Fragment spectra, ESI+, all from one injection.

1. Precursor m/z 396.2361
153.1271 : 42 C10H17O+; 287.1624 : 40 C18H23O3+ loss of C3H11NO3; 301.1423 : 35 C18H21O4+ loss of C3H13NO2; 301.1779 : 65 C19H25O3+ loss of C2H9NO3; 315.1932 : 35 C20H27O3+ loss of CH7NO3; 329.1367 : 35; 329.1729 : 52 C20H25O4+ loss of CH9NO2; 343.1888 : 52 C21H27O4+ loss of 2 H2O + NH3; 347.1527 : 50; 347.1815 : 56; 361.1610 : 36; 361.1997 : 100 C21H29O5+ loss of H2O + NH3; 379.2123 : 60; 396.2345 : 54 C21H34NO6+ precursor
-> Best ion formula, uncertain: C21H34NO6+. Confidence 0.89. It comes off at 8.6 min.

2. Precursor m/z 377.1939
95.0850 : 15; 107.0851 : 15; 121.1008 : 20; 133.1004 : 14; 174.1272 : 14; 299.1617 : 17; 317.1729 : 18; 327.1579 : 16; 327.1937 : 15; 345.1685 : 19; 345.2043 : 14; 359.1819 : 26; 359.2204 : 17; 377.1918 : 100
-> Precursor loses CH4O to 345.1685, C2H4O2 to 317.1729. By mass alone: 174.1272 C12H16N+, 133.1004 C10H13+, 121.1008 C9H13+, 107.0851 C8H11+, 95.0850 C7H11+. It comes off at 8.7 min.

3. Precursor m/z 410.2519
95.0852 : 36 C7H11+; 121.1006 : 29 C9H13+; 135.0800 : 34 C9H11O+; 297.1832 : 34 C20H25O2+ loss of C2H11NO4; 315.1572 : 37 C19H23O4+ loss of C3H13NO2; 315.1944 : 57 C20H27O3+ loss of C2H9NO3; 325.1786 : 42 C21H25O3+ loss of CH11NO3; 343.1889 : 96 C21H27O4+ loss of CH9NO2; 347.2219 : 31; 357.2031 : 49; 361.1623 : 42; 361.2005 : 34 C21H29O5+ loss of CH7NO; 375.2165 : 100; 393.2258 : 34 C22H33O6+ loss of NH3
-> Likely formula C22H32O6 ([M+NH4]+, ion C22H36NO6+). Confidence 0.97. It comes off at 8.9 min.

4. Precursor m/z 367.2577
81.0698 : 3; 95.0852 : 5 C7H11+; 98.0597 : 4; 109.1010 : 3; 121.1005 : 3; 123.1163 : 9 C9H15+; 140.1065 : 7 C8H14NO+; 151.1107 : 4 C10H15O+; 222.1846 : 100 C14H24NO+ loss of C6H11NO3; 240.1948 : 4 C14H26NO2+ loss of C6H9NO2; 250.1793 : 17 C15H24NO2+ loss of C5H11NO2; 268.1895 : 12 C15H26NO3+ loss of C5H9NO; 317.1719 : 4
-> Likely formula C20H34N2O4 ([M+H]+, ion C20H35N2O4+). Confidence 0.79. It comes off at 8.9 min.

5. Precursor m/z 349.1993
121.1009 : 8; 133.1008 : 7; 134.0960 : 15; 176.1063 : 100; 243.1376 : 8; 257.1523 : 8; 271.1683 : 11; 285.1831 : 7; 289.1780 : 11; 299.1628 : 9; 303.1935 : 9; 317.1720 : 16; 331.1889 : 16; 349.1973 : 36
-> Likely formula C20H28O5 ([M+H]+, ion C20H29O5+). It comes off at 8.9 min.

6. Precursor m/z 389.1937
107.0852 : 9 C8H11+; 119.0850 : 9 C9H11+; 123.0800 : 5 C8H11O+; 171.1167 : 9 C13H15+; 175.1111 : 10 C12H15O+; 311.1962 : 6; 339.1568 : 8 C21H23O4+ loss of CH6O2; 339.1959 : 8; 353.2113 : 8; 357.1691 : 8 C21H25O5+ loss of CH4O; 357.2049 : 9; 371.1829 : 12 C22H27O5+ loss of H2O; 371.2230 : 15; 389.1921 : 100 C22H29O6+ precursor
-> Best ion formula, uncertain: C22H29O6+. Confidence 0.81. It comes off at 9.0 min.

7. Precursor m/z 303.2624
81.0698 : 4; 95.0851 : 4 C7H11+; 161.0952 : 4 C11H13O+ loss of C5H22N2O2; 163.1475 : 8 C12H19+ loss of C4H16N2O3; 173.1315 : 5; 180.1742 : 9; 181.1576 : 5; 226.1793 : 100 C13H24NO2+ loss of C3H11NO; 243.1007 : 3; 243.1373 : 4; 257.1890 : 4; 258.2052 : 20 C14H28NO3+ loss of C2H7N; 259.1893 : 8; 285.1472 : 4
-> Best ion formula, uncertain: C16H35N2O3+. Confidence 0.60. It comes off at 9.1 min.

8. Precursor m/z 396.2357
119.0848 : 9 C9H11+; 154.0834 : 10 C6H13NNaO2+; 155.0308 : 59 C5H8NaO4+; 268.1145 : 15 C11H19NNaO5+ loss of C8H16O; 282.2027 : 28 C14H29NNaO3+ loss of C5H6O3; 287.0898 : 11; 301.1788 : 13 C19H25O3+ loss of H10NNaO3; 329.1734 : 18; 343.1881 : 11; 347.1843 : 16; 361.1994 : 24; 361.2373 : 10; 379.2130 : 20; 396.2342 : 100 C19H35NNaO6+ precursor
-> Likely formula C19H35NO6 ([M+Na]+, ion C19H35NNaO6+). This ion alone may not settle the call. Confidence 0.78. It comes off at 9.2 min.

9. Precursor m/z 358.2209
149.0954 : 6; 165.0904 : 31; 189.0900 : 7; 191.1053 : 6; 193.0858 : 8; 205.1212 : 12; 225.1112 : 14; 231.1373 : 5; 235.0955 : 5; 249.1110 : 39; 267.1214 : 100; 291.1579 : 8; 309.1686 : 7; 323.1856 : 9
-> Likely formula C18H28O6 ([M+NH4]+, ion C18H32NO6+). Some main peaks are unassigned, so the spectrum may be mixed. It comes off at 9.2 min.

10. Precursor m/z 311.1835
111.0435 : 4 C6H7O2+; 153.0539 : 9 C8H9O3+ loss of C9H18O2; 181.0487 : 5 C9H9O4+ loss of C8H18O; 181.1214 : 3; 191.1057 : 5 C12H15O2+ loss of C5H12O3; 209.1162 : 100 C12H17O3+ loss of C5H10O2; 237.1110 : 75 C13H17O4+ loss of C4H10O; 255.1214 : 15 C13H19O5+ loss of C4H8; 293.1731 : 7 C17H25O4+ loss of H2O; 311.1841 : 6 C17H27O5+ precursor
-> Likely formula C17H26O5 ([M+H]+, ion C17H27O5+). Confidence 0.83. It comes off at 9.2 min.

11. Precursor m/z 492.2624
145.0883 : 3; 265.1324 : 4 C17H17N2O+; 289.1321 : 6 C19H17N2O+; 304.1547 : 3; 305.1630 : 29 C20H21N2O+ loss of C12H13NO; 420.1714 : 3; 434.2245 : 6; 462.2181 : 4; 477.2390 : 94 C31H31N3O2+•; 492.2626 : 100 C32H34N3O2+ precursor
-> Best ion formula, uncertain: C32H34N3O2+. Confidence 0.80. It comes off at 9.2 min.

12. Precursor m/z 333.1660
199.1104 : 3 C14H15O+ loss of C3H11NaO4; 227.1427 : 2 C16H19O+ loss of CH7NaO4; 255.1368 : 3 C17H19O2+ loss of H7NaO3; 255.1730 : 3; 273.1478 : 3 C17H21O3+ loss of H5NaO2; 273.1834 : 3; 277.1039 : 2 C13H18NaO5+ loss of C4H8; 287.1997 : 3; 297.1835 : 3; 301.1422 : 4; 301.1724 : 4; 315.1572 : 4; 315.1942 : 6; 333.1661 : 100 C17H26NaO5+ precursor
-> Likely formula C17H26O5 ([M+Na]+, ion C17H26NaO5+). This ion alone may not settle the call. Confidence 0.78. It comes off at 9.2 min.

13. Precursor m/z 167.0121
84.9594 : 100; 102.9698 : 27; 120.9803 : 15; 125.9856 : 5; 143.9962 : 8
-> Likely inorganic or metal-containing ion. Confidence 0.80. It comes off at 9.2 min.

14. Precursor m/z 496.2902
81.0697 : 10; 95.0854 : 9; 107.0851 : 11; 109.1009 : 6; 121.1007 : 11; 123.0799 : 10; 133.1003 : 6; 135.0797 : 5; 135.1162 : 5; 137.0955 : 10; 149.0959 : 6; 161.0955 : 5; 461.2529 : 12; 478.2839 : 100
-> Precursor loses H2O + NH3 to 461.2529. By mass alone: 149.0959 C10H13O+, 137.0955 C9H13O+, 135.1162 C10H15+, 133.1003 C10H13+, 123.0799 C8H11O+, 121.1007 C9H13+, 109.1009 C8H13+, 107.0851 C8H11+, 95.0854 C7H11+, 81.0697 C6H9+. It comes off at 9.3 min.

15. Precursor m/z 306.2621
95.0853 : 6 C7H11+; 145.1217 : 100 C8H17O2+ loss of C8H19NO2; 177.0902 : 6; 195.1005 : 5; 211.1872 : 7; 242.2100 : 6 C14H28NO2+ loss of C2H8O2; 243.1752 : 3; 243.2136 : 35; 288.0493 : 6; 289.1785 : 10; 289.2356 : 5 C16H33O4+ loss of NH3
-> Best ion formula, uncertain: C16H36NO4+. This scan alone may not settle the call. Confidence 0.76. It comes off at 9.3 min.

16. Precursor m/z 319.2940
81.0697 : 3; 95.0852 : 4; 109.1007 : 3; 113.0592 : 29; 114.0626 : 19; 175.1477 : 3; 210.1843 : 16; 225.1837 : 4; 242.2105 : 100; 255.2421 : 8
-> Tentative formulas, best first: C17H39N2O3+, score 0.09. By mass alone: 113.0592 C6H9O2+. It comes off at 9.3 min.

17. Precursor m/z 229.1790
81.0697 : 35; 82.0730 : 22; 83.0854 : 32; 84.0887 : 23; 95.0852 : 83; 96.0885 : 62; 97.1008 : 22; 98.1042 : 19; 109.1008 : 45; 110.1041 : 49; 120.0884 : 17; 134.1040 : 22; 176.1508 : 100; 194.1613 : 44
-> Likely formula C13H24O3 ([M+H]+, ion C13H25O3+). Some main peaks are unassigned, so the spectrum may be mixed. It comes off at 9.4 min.

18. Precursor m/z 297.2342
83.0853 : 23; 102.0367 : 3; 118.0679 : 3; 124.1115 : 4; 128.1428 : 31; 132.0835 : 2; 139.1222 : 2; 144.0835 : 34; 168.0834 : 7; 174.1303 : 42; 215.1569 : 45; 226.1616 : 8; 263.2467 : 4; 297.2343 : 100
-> Tentative formulas, best first: C17H33N2S+, score 0.48. By mass alone: 128.1428 C8H18N+, 124.1115 C8H14N+, 83.0853 C6H11+. It comes off at 9.4 min.

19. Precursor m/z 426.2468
79.0542 : 20 C6H7+; 81.0697 : 100 C6H9+; 95.0850 : 22 C7H11+; 117.0903 : 30 C6H13O2+; 163.1116 : 20 C11H15O+; 191.1055 : 49 C12H15O2+; 233.1161 : 39 C14H17O3+ loss of C8H19NO4; 263.1259 : 51 C15H19O4+ loss of C7H17NO3; 271.1685 : 27; 313.1795 : 27 C20H25O3+ loss of C2H11NO4; 331.1876 : 80; 349.1996 : 29 C20H29O5+ loss of C2H7NO2; 377.1946 : 23 C21H29O6+ loss of CH7NO; 391.2083 : 70
-> Likely formula C22H32O7 ([M+NH4]+, ion C22H36NO7+). Confidence 0.78. It comes off at 9.4 min.
Candidates for C22H32O7 [M+NH4]+, with the chance of each: 13% CC(=O)OC1C(O)C2C(C)C3=CC(=O)OC3(O)CC2C2(C)CCCC(C)(CO)C12; 87% none of these

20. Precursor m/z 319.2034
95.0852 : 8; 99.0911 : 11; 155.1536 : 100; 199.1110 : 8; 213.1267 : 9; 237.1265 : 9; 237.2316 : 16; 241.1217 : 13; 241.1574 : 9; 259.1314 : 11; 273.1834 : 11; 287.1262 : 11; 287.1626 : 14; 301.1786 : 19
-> By mass alone: 155.1536 C9H19N2+, 99.0911 C5H11N2+, 95.0852 C7H11+. It comes off at 9.4 min.

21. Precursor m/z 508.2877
81.0696 : 47 C6H9+; 95.0852 : 74 C7H11+; 99.0437 : 46 C5H7O2+; 107.0850 : 96 C8H11+; 109.0640 : 47 C7H9O+; 109.1007 : 70 C8H13+; 119.0852 : 64 C9H11+; 121.1006 : 63 C9H13+; 133.1003 : 55 C10H13+; 145.1004 : 53 C11H13+; 147.1164 : 57 C11H15+; 159.1168 : 55 C12H15+; 455.2767 : 74; 473.2455 : 100
-> Likely formula C27H38O8 ([M+NH4]+, ion C27H42NO8+). This scan alone may not settle the call. Confidence 0.86. It comes off at 9.5 min.

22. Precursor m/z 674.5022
99.0800 : 5 C6H11O+; 101.0958 : 6 C6H13O+; 115.0749 : 15 C6H11O2+; 117.0905 : 100 C6H13O2+; 175.1322 : 36 C9H19O3+; 233.1744 : 14 C12H25O4+
-> [M+NH4]+ of C33H68O12, probably PPG (11), CC(O)COC(C)COC(C)COC(C)COC(C)COC(C)COC(C)COC(C)COC(C)COC(C)COC(C)CO. Confidence 0.71. It comes off at 9.5 min.
Candidates for C33H68O12 [M+NH4]+, with the chance of each: 71% PPG (11), CC(O)COC(C)COC(C)COC(C)COC(C)COC(C)COC(C)COC(C)COC(C)COC(C)COC(C)CO; 29% none of these

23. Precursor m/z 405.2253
81.0697 : 16 C6H9+; 95.0853 : 28 C7H11+; 107.0852 : 22 C8H11+; 109.1009 : 20 C8H13+; 119.0853 : 17 C9H11+; 121.1006 : 20 C9H13+; 123.0798 : 17 C8H11O+; 145.1005 : 18 C11H13+; 161.0957 : 20 C11H13O+; 217.1214 : 16 C14H17O2+ loss of C9H16O4; 327.1946 : 24 C21H27O3+ loss of C2H6O3; 345.2055 : 17 C21H29O4+ loss of C2H4O2; 373.1980 : 24; 405.2253 : 100 C23H33O6+ precursor
-> Likely formula C23H32O6 ([M+H]+, ion C23H33O6+). Confidence 0.83. It comes off at 9.6 min.

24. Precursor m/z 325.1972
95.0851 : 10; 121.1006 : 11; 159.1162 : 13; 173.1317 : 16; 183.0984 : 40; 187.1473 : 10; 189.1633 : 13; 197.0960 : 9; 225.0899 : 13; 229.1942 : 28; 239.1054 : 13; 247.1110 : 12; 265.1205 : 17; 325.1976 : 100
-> By mass alone: 173.1317 C13H17+, 159.1162 C12H15+, 121.1006 C9H13+, 95.0851 C7H11+. It comes off at 9.6 min.

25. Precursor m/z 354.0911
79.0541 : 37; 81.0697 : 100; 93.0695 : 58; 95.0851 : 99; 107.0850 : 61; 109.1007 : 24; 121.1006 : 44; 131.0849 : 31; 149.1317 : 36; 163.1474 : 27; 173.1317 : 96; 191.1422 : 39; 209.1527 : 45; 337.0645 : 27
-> Tentative formulas, best first: C17H21ClNO3S+, score 0.41. Precursor loses NH3 to 337.0645. By mass alone: 149.1317 C11H17+, 131.0849 C10H11+, 121.1006 C9H13+, 109.1007 C8H13+, 107.0850 C8H11+, 95.0851 C7H11+, 93.0695 C7H9+, 81.0697 C6H9+, 79.0541 C6H7+. It comes off at 9.6 min.

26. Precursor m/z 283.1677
81.0694 : 7 C6H9+; 95.0851 : 11 C7H11+ loss of C12H12O2; 107.0850 : 7 C8H11+ loss of C11H12O2; 109.1008 : 14 C8H13+ loss of C11H10O2; 117.0694 : 11 C9H9+ loss of C10H14O2; 121.1006 : 9 C9H13+ loss of C10H10O2; 137.0955 : 73 C9H13O+ loss of C10H10O; 145.0642 : 100 C10H9O+ loss of C9H14O; 147.1163 : 6 C11H15+ loss of C8H8O2; 183.1012 : 7; 205.1575 : 7; 233.1527 : 11 C15H21O2+ loss of C4H2; 251.1640 : 8; 283.1676 : 33 C19H23O2+ precursor
-> Likely formula C19H22O2 ([M+H]+, ion C19H23O2+). Confidence 0.85. It comes off at 9.7 min.

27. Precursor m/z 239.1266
95.0852 : 13 C7H11+ loss of C6H8O4; 107.0850 : 13 C8H11+ loss of C5H8O4; 109.1006 : 13 C8H13+ loss of C5H6O4; 119.0851 : 25 C9H11+ loss of C4H8O4; 121.1004 : 15 C9H13+ loss of C4H6O4; 123.0434 : 17 C7H7O2+ loss of C6H12O2; 133.1004 : 20 C10H13+ loss of C3H6O4; 137.0953 : 11 C9H13O+ loss of C4H6O3; 157.1692 : 46; 161.1322 : 23 C12H17+ loss of CH2O4; 165.1266 : 18 C11H17O+ loss of C2H2O3; 179.1423 : 20; 207.1373 : 27; 239.1260 : 100 C13H19O4+ precursor
-> Likely formula C13H18O4 ([M+H]+, ion C13H19O4+). Confidence 0.83. It comes off at 9.8 min.

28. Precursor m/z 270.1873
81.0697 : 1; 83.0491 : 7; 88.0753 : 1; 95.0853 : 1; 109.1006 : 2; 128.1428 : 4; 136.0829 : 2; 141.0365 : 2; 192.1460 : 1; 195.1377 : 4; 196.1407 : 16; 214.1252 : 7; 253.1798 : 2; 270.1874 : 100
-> Precursor loses C4H8 to 214.1252. By mass alone: 128.1428 C8H18N+, 109.1006 C8H13+, 95.0853 C7H11+, 88.0753 C4H10NO+, 83.0491 C5H7O+, 81.0697 C6H9+. It comes off at 9.8 min.

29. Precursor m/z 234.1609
81.0697 : 13 C6H9+ loss of C6H16ClNO; 83.0852 : 31 C6H11+ loss of C6H14ClNO; 95.0851 : 12 C7H11+ loss of C5H14ClNO; 97.0643 : 9 C6H9O+ loss of C6H16ClN; 97.1007 : 29 C7H13+ loss of C5H12ClNO; 100.0752 : 9 C5H10NO+ loss of C7H15Cl; 107.0850 : 15 C8H11+ loss of C4H14ClNO; 111.0800 : 10 C7H11O+ loss of C5H14ClN; 114.0908 : 9 C6H12NO+ loss of C6H13Cl; 121.1005 : 12 C9H13+ loss of C3H12ClNO; 163.1475 : 31; 181.1578 : 21; 198.1840 : 20 C12H24NO+ loss of HCl; 234.1610 : 100 C12H25ClNO+ precursor
-> Best ion formula, uncertain: C12H25ClNO+. Confidence 0.79. It comes off at 9.8 min.

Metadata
Source given for the study: environmental samples
Acquired on: Q Exactive
Study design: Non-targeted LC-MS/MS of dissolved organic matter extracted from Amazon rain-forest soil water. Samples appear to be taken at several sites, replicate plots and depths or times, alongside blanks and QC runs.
Sample metadata: method: C18 reverse phase, positive mode, Q Exactive; material: soil dissolved organic matter; extract: solid phase extraction (PPL), methanol
Data set: Soil DOM
